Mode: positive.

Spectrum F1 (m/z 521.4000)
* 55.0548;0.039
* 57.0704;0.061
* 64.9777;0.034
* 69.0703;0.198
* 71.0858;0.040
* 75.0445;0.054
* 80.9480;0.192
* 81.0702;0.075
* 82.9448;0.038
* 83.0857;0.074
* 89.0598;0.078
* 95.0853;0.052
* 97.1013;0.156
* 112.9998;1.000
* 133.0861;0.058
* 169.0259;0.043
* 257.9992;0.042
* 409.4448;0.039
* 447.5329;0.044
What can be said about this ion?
By mass alone: 133.0861 C6H13O3+, 97.1013 C7H13+, 95.0853 C7H11+, 89.0598 C4H9O2+, 83.0857 C6H11+, 81.0702 C6H9+, 75.0445 C3H7O2+, 69.0703 C5H9+, 57.0704 C4H9+. Retention 5.3 min.

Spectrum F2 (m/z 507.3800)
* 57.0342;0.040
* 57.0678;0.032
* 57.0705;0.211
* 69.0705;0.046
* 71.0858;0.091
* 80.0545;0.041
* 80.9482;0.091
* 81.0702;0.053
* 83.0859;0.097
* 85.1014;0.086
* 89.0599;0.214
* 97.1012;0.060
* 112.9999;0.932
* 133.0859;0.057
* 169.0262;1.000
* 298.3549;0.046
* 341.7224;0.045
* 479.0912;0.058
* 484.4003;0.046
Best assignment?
Formula candidates: C27H56O6P+ 0.79. The first would be C27H55O6P as [M+H]+. Under C27H56O6P+: fragment formulas: 169.0262 C4H10O5P+, 112.9999 CH6O4P+, 97.1012 C7H13+, 85.1014 C6H13+, 83.0859 C6H11+, 81.0702 C6H9+, 71.0858 C5H11+, 69.0705 C5H9+, 57.0705 C4H9+, 57.0342 C3H5O+. Retention 4.7 min.

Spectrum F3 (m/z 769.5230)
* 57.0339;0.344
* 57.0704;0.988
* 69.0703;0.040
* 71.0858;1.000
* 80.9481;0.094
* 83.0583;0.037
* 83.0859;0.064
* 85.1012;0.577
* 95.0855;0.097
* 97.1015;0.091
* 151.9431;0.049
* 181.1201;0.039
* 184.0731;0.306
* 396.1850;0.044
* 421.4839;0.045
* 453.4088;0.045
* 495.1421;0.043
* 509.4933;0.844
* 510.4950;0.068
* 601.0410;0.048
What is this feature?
By mass alone: 97.1015 C7H13+, 95.0855 C7H11+, 85.1012 C6H13+, 83.0859 C6H11+, 71.0858 C5H11+, 57.0704 C4H9+, 57.0339 C3H5O+. Retention 5.3 min.

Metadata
Instrument: Q Exactive
Method: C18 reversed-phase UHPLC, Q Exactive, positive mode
Run type: blank
Data set: EMP 500 Metabolomics
Tags: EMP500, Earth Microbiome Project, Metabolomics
